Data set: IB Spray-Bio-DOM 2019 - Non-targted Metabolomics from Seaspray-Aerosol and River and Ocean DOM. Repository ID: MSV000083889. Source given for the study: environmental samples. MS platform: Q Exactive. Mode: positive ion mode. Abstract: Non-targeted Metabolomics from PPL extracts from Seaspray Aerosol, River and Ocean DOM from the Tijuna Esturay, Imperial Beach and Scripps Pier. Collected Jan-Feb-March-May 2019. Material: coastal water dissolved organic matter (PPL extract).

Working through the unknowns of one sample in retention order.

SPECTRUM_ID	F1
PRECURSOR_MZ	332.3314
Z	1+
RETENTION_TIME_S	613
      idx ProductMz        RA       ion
        1    91.054        43   C7H7+
        2   240.269        26 C16H34N+ (loss of C7H8)
        3   332.332       100 C23H42N+ (precursor)
END
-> Benzyl-dimethyl-tetradecylammonium, CCCCCCCCCCCCCC[N+](C)(C)Cc1ccccc1 or a close isomer (C23H42N, [M]+). Class: Benzene and substituted derivatives.
Candidates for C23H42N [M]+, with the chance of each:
- Benzyl-dimethyl-tetradecylammonium, CCCCCCCCCCCCCC[N+](C)(C)Cc1ccccc1, p=97%
- none of these, p=3%

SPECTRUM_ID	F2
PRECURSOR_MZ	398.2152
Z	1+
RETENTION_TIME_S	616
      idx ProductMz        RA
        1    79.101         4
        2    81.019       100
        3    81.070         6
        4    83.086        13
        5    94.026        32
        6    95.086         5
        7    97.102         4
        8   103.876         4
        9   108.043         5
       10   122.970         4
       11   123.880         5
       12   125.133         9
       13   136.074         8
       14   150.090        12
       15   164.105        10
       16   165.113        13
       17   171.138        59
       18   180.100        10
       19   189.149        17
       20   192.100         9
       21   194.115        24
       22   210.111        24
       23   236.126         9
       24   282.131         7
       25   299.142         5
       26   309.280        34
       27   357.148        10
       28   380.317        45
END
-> By mass alone: 171.138 C10H19O2+, 125.133 C9H17+, 83.086 C6H11+, 81.070 C6H9+. No confident formula. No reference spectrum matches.

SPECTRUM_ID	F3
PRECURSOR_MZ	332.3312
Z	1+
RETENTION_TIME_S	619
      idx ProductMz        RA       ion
        1    91.054        42   C7H7+
        2   240.269        24 C16H34N+ (loss of C7H8)
        3   332.332       100 C23H42N+ (precursor)
END
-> [M]+ of C23H42N; a weak lead is Benzyl-dimethyl-tetradecylammonium, CCCCCCCCCCCCCC[N+](C)(C)Cc1ccccc1 or something close to it. Class: Benzene and substituted derivatives.
Candidates, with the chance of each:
- Benzyl-dimethyl-tetradecylammonium, CCCCCCCCCCCCCC[N+](C)(C)Cc1ccccc1 as [M]+, p=63%
- Piptamine(antibiotic), CCCCCCCCCCCCCCCN(C)Cc1ccccc1 as [M+H]+, p=3%
- N-benzyl-14-methylpentadecan-1-amine, CC(C)CCCCCCCCCCCCCNCc1ccccc1 as [M+H]+, p=3%
- none of these, p=31%

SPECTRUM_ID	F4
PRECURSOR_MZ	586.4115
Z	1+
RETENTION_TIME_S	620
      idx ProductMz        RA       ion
        1    81.070         6   C6H9+
        2    82.027         8 C2H5NNaO+
        3    95.086         6  C7H11+
        4   104.107         8 C5H14NO+
        5   104.962        11 H2NaO3S+
        6   109.101         3  C8H13+
        7   121.969         3
        8   133.888         3
        9   145.989         3 C2H5NNaO3S+
       10   183.969         3
       11   198.043         3 C5H12NO5S+
       12   262.213         3
       13   280.226        25 C15H31NNaO2+
       14   311.167        15 C17H27O3S+
       15   311.295         6 C20H39O2+
       16   328.193        20 C15H31NNaO3S+
       17   346.203        28 C15H33NNaO4S+
       18   360.217         4
       19   370.202        19 C17H33NNaO4S+
       20   474.380         3 C26H52NO6+
       21   488.442        16
       22   568.314         5
       23   568.400        33 C30H59NNaO5S+ (loss of H2O)
       24   586.413       100 C30H61NNaO6S+ (precursor)
END
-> Tentative composition C30H61NNaO6S+. Class: Fatty Acyls.
Candidates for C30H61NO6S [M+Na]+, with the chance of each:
- CCCCCCCCCCCCCC(O)C(=O)NC(CS(=O)(=O)O)C(O)CCCCCCCCCCCC, p=18%
- none of these, p=82%

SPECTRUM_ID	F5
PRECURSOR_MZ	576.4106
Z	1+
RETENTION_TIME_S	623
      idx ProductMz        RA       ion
        1    81.070         2   C6H9+
        2    83.086         2  C6H11+
        3    85.101         2  C6H13+
        4    89.060         2 C4H9O2+
        5    95.086         4  C7H11+
        6    97.101         2  C7H13+
        7   104.107         5
        8   109.101         3  C8H13+
        9   123.117         1  C9H15+
       10   124.007         5
       11   126.022         2
       12   132.102         1
       13   133.086         1 C6H13O3+
       14   137.132         1 C10H17+
       15   144.066         1
       16   158.081         2 C7H12NO3+
       17   192.123         2 C8H18NO4+
       18   218.102         2 C9H16NO5+
       19   232.154         1 C11H22NO4+
       20   239.237         1 C16H31O+
       21   252.269         1 C17H34N+
       22   320.171         1 C14H26NO7+
       23   334.242        13
       24   352.252        13
       25   385.296         2 C22H41O5+
       26   486.379         4 C27H52NO6+ (loss of C3H6O3)
       27   558.463         2
       28   576.411       100 C30H58NO9+ (precursor)
END
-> The ion is C30H58NO9+. A better scan would help confirm this.

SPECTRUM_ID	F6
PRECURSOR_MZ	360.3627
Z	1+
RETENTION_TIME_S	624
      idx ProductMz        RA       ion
        1    91.054        41   C7H7+
        2   268.300        26 C18H38N+ (loss of C7H8)
        3   360.363       100 C25H46N+ (precursor)
END
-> Cetalkonium, CCCCCCCCCCCCCCCC[N+](C)(C)Cc1ccccc1 or a close isomer (C25H46N, [M]+).
Candidates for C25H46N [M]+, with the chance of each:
- Cetalkonium, CCCCCCCCCCCCCCCC[N+](C)(C)Cc1ccccc1, p=97%
- none of these, p=3%

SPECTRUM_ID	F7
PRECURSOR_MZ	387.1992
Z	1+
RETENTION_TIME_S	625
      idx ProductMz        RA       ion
        1    83.086         4  C6H11+
        2    95.086         2
        3   123.117         2
        4   185.154         7 C11H21O2+
        5   215.053         2
        6   327.178        62 C15H28NaO6+ (loss of C2H4O2)
        7   357.189        24 C16H30NaO7+ (loss of CH2O)
        8   369.392         5
        9   387.200       100 C17H32NaO8+ (precursor)
END
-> Tentative composition C17H32NaO8+.

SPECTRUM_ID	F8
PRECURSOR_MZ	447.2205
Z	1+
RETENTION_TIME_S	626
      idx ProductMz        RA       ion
        1    81.070         2   C6H9+
        2    83.086         4  C6H11+
        3    99.080         2 C6H11O+
        4   103.039         3 C4H7O3+
        5   109.101         2  C8H13+
        6   185.154         6 C11H21O2+
        7   215.054         5 C7H12NaO6+
        8   234.078         2
        9   245.063         5 C8H14NaO7+
       10   326.235         2
       11   327.178        33 C15H28NaO6+
       12   357.189         8 C16H30NaO7+ (loss of C3H6O3)
       13   387.199        22 C17H32NaO8+ (loss of C2H4O2)
       14   417.069         3
       15   417.210        30 C18H34NaO9+ (loss of CH2O)
       16   432.093         4
       17   447.220       100 C19H36NaO10+ (precursor)
END
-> Ion C19H36NaO10+, likely [M+Na]+ of C19H36O10; structure open. This ion alone may not settle the call.
